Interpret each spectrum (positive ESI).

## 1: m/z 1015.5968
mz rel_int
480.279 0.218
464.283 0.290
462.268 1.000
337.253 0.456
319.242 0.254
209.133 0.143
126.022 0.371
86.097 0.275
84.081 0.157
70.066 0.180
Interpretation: Small ions: 86.097 C5H12N+, 84.081 C5H10N+, 70.066 C4H8N+. Commonly read as 86.097 (leucine or isoleucine immonium), 84.081 (lysine or pipecolate immonium), 70.066 (proline immonium), though other structures fit. Retention time: 4.6 min.

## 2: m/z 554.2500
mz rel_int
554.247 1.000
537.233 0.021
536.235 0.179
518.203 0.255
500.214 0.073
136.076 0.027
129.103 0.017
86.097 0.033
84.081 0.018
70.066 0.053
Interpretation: Small ions: 136.076 C8H10NO+, 86.097 C5H12N+, 84.081 C5H10N+, 70.066 C4H8N+. Commonly read as 70.066 (proline immonium), though other structures fit. Retention time: 4.7 min.

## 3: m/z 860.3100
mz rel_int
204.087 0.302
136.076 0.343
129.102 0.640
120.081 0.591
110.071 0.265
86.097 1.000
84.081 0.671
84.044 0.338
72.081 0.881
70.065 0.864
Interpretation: Small ions: 136.076 C8H10NO+, 120.081 C8H10N+, 110.071 C5H8N3+, 86.097 C5H12N+, 84.081 C5H10N+, 84.044 C4H6NO+, 72.081 C4H10N+, 70.065 C4H8N+. Commonly read as 136.076 (tyrosine immonium), 120.081 (phenylalanine immonium), 110.071 (histidine immonium), though other structures fit. Retention time: 4.9 min.

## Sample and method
Organism or sample type: Mus musculus
Acquired on: Q Exactive
Preparation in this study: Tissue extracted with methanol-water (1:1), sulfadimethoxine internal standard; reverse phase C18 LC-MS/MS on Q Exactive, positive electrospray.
This injection: material: duodenum; extract: methanol-water (1:1); method: reverse phase C18, positive ESI, Q Exactive
Project: ABX 3D Mouse Plates 1-16
Keywords: 3DMouse
